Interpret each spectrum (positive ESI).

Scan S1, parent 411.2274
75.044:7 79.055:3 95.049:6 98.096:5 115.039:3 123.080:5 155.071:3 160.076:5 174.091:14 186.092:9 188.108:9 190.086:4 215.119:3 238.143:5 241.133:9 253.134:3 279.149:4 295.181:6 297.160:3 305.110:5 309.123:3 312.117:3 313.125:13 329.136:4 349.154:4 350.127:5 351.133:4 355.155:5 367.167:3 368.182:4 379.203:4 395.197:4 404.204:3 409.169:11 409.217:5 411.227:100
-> Mass differences fit CH4O to 379.203. Fragments with one fitting formula: 155.071 C8H11O3+, 115.039 C5H7O3+, 98.096 C6H12N+, 79.055 C6H7+, 75.044 C3H7O2+. RT 1334 s.

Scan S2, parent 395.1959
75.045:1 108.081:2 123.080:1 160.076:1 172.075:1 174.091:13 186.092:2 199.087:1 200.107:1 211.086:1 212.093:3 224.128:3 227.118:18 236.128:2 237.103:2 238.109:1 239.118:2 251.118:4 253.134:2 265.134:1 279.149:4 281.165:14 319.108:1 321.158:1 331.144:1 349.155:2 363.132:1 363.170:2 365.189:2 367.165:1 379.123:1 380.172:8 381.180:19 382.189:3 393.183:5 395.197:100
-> Ion C23H27N2O4+, likely [M+H]+ of C23H26N2O4; structure open. RT 1334 s.
Peak assignments: m/z 395.197 precursor | m/z 382.189 C22H26N2O4+• | m/z 381.180 C22H25N2O4+ (loss of CH2) | m/z 380.172 C22H24N2O4+• | m/z 367.165 C21H23N2O4+ (loss of C2H4) | m/z 363.170 C22H23N2O3+ (loss of CH4O) | m/z 349.155 C21H21N2O3+ (loss of C2H6O) | m/z 331.144 C21H19N2O2+ (loss of C2H8O2) | m/z 281.165 C18H21N2O+ | m/z 279.149 C18H19N2O+ | m/z 265.134 C17H17N2O+ | m/z 253.134 C16H17N2O+ | m/z 251.118 C16H15N2O+ | m/z 239.118 C15H15N2O+ | m/z 238.109 C12H16NO4+ | m/z 237.103 C15H13N2O+ | m/z 236.128 C13H18NO3+ | m/z 227.118 C14H15N2O+ | m/z 224.128 C12H18NO3+ | m/z 212.093 C13H12N2O+• | m/z 211.086 C13H11N2O+ | m/z 200.107 C13H14NO+ | m/z 199.087 C12H11N2O+ | m/z 186.092 C12H12NO+ | m/z 174.091 C11H12NO+ | m/z 172.075 C11H10NO+ | m/z 160.076 C10H10NO+ | m/z 123.080 C8H11O+ | m/z 108.081 C7H10N+ | m/z 75.045 C3H7O2+

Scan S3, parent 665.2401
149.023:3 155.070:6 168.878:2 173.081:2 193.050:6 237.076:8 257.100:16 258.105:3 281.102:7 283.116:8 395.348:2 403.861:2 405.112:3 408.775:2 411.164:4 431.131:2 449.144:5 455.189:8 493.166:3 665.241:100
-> Ranked ion formulas (unconfirmed): C30H42NaO15+ (score 0.25, explains 81%). RT 1331 s.

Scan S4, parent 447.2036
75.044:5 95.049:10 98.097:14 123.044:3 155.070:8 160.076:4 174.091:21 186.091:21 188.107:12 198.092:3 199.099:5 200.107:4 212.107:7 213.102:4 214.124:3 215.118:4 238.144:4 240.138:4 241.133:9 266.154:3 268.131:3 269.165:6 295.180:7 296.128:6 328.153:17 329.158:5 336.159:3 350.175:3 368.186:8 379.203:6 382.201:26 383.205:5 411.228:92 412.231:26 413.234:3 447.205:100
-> Best ion formula, uncertain: C24H32ClN2O4+. RT 1333 s.
Peak assignments: m/z 447.205 precursor | m/z 411.228 C24H31N2O4+ (loss of HCl) | m/z 382.201 C23H28NO4+ (loss of CH4ClN) | m/z 368.186 C22H26NO4+ (loss of C2H6ClN) | m/z 328.153 C19H22NO4+ | m/z 296.128 C18H18NO3+ | m/z 240.138 C16H18NO+ | m/z 215.118 C13H15N2O+ | m/z 213.102 C13H13N2O+ | m/z 212.107 C14H14NO+ | m/z 200.107 C13H14NO+ | m/z 199.099 C10H16ClN2+ | m/z 188.107 C12H14NO+ | m/z 186.091 C12H12NO+ | m/z 174.091 C11H12NO+ | m/z 160.076 C10H10NO+ | m/z 155.070 C8H11O3+ | m/z 98.097 C6H12N+ | m/z 95.049 C6H7O+ | m/z 75.044 C3H7O2+

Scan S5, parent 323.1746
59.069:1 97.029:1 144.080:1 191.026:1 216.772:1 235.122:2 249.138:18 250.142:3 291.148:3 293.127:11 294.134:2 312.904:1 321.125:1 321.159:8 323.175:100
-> Ion C20H23N2O2+, likely [M+H]+ of C20H22N2O2; structure open. RT 1333 s.
Peak assignments: m/z 323.175 precursor | m/z 293.127 C18H17N2O2+ (loss of C2H6) | m/z 291.148 C19H19N2O+ (loss of CH4O) | m/z 249.138 C17H17N2+ (loss of C3H6O2) | m/z 235.122 C16H15N2+ (loss of C4H8O2) | m/z 144.080 C10H10N+ | m/z 97.029 C5H5O2+

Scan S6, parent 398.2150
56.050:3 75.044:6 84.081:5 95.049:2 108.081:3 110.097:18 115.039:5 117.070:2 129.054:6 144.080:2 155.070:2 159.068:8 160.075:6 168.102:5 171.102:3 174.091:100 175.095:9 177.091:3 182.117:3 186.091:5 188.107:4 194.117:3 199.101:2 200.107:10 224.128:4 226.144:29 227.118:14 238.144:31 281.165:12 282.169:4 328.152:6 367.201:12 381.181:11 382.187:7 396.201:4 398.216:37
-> Ion C23H29N2O4+, likely [M+H]+ of C23H28N2O4; structure open. The selected precursor is its M+1 isotope peak. RT 1334 s.

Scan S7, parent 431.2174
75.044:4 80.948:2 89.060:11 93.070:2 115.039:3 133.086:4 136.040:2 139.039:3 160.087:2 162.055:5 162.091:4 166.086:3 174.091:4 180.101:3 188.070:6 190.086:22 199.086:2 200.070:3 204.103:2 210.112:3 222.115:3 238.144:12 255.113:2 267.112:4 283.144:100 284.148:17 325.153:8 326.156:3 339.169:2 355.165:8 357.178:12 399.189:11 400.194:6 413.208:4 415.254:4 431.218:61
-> Best ion formula, uncertain: C23H31N2O6+. RT 1334 s.
Peak assignments: m/z 431.218 precursor | m/z 413.208 C23H29N2O5+ (loss of H2O) | m/z 355.165 C20H23N2O4+ (loss of C3H8O2) | m/z 325.153 C19H21N2O3+ | m/z 283.144 C17H19N2O2+ | m/z 267.112 C16H15N2O2+ | m/z 238.144 C13H20NO3+ | m/z 190.086 C11H12NO2+ | m/z 188.070 C11H10NO2+ | m/z 174.091 C11H12NO+ | m/z 162.055 C9H8NO2+ | m/z 75.044 C3H7O2+

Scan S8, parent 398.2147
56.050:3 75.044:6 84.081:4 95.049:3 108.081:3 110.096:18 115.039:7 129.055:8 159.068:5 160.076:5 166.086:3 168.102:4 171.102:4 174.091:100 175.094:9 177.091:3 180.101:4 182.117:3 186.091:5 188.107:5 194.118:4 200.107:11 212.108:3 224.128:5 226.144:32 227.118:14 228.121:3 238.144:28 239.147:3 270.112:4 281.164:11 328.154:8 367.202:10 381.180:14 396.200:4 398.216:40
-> Ion C23H29N2O4+, likely [M+H]+ of C23H28N2O4; structure open. The selected precursor is its M+1 isotope peak. RT 1330 s.

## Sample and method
Source: Mitragyna speciosa
Instrument: Q Exactive Plus
Method: positive mode, Q Exactive Plus
Strain: red vein
Material: leaf
Study: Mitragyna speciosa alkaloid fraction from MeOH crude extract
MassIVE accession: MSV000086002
